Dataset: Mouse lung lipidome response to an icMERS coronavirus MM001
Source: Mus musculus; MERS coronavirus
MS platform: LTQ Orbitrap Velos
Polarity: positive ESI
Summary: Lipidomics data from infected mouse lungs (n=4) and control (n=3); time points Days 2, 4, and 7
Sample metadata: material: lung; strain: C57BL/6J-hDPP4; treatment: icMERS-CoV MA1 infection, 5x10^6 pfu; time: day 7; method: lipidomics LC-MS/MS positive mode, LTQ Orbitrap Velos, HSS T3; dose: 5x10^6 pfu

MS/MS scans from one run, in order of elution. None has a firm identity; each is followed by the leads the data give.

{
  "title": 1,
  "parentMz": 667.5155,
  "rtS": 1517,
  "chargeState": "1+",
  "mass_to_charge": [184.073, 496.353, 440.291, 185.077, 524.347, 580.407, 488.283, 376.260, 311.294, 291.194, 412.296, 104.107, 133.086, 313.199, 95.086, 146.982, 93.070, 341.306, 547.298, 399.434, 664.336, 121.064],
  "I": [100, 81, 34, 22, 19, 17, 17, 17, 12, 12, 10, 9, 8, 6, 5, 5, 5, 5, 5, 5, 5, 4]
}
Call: Fragments with one fitting formula: 104.107 C5H14NO+, 95.086 C7H11+, 93.070 C7H9+.

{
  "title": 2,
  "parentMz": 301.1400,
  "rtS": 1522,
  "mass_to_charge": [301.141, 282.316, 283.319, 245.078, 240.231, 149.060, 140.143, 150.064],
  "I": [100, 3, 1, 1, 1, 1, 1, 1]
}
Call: Composition C16H22NaO4+; not identified further.

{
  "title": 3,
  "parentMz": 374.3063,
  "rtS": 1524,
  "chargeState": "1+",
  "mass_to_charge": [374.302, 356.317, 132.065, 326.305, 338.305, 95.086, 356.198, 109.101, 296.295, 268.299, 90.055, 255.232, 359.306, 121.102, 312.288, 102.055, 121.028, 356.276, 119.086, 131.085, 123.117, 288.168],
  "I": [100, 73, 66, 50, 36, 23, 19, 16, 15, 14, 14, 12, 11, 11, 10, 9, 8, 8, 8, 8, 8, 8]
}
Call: Losses from the precursor: CH4S to 326.305. Fragments with one fitting formula: 132.065 C5H10NO3+, 131.085 C10H11+, 123.117 C9H15+, 121.102 C9H13+, 119.086 C9H11+, 109.101 C8H13+, 102.055 C4H8NO2+, 95.086 C7H11+, 90.055 C3H8NO2+.

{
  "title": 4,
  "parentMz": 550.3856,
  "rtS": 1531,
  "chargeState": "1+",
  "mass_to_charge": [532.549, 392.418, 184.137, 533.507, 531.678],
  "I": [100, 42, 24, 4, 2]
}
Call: Ion formula probably C28H57NO7P+. Much of the strong signal is not assigned to this ion.

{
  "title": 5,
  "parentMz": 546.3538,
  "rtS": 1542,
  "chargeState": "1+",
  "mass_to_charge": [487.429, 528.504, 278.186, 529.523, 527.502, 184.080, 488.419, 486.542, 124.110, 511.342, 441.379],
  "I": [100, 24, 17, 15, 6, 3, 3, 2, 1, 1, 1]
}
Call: Ion formula probably C26H54NNaO7P+. Much of the strong signal is not assigned to this ion.

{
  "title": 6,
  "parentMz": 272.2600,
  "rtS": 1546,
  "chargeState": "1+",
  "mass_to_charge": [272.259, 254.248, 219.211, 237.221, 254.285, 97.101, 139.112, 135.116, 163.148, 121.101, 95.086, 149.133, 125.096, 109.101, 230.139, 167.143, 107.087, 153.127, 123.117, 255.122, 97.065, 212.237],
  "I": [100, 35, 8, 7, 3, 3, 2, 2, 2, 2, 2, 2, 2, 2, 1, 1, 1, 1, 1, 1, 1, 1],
  "annotation": ["C16H34NO2+ precursor", "C16H32NO+ loss of H2O", "C16H27+ loss of 2 H2O + NH3", "C16H29O+ loss of H2O + NH3", "", "C7H13+", "C9H15O+", "C10H15+", "", "C9H13+", "C7H11+", "C11H17+", "C8H13O+", "C8H13+", "", "", "", "", "", "", "", ""]
}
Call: Ion formula probably C16H34NO2+. (p = 0.55)

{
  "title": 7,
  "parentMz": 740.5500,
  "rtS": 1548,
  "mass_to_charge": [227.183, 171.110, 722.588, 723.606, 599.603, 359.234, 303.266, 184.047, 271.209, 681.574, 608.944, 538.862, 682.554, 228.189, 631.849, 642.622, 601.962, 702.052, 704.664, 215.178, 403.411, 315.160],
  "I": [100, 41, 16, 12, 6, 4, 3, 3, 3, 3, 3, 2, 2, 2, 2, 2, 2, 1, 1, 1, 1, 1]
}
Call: Composition C38H78NO12+; not identified further. This scan alone may not settle the call. Much of the strong signal is not assigned to this ion.

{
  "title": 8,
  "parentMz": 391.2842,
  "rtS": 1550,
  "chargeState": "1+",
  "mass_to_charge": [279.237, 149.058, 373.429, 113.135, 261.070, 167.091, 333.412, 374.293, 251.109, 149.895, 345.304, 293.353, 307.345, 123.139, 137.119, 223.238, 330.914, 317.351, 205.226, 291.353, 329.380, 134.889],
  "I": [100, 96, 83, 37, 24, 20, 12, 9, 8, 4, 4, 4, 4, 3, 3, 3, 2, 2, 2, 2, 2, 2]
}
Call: Composition C24H39O4+; not identified further. This scan alone may not settle the call. Much of the strong signal is not assigned to this ion.
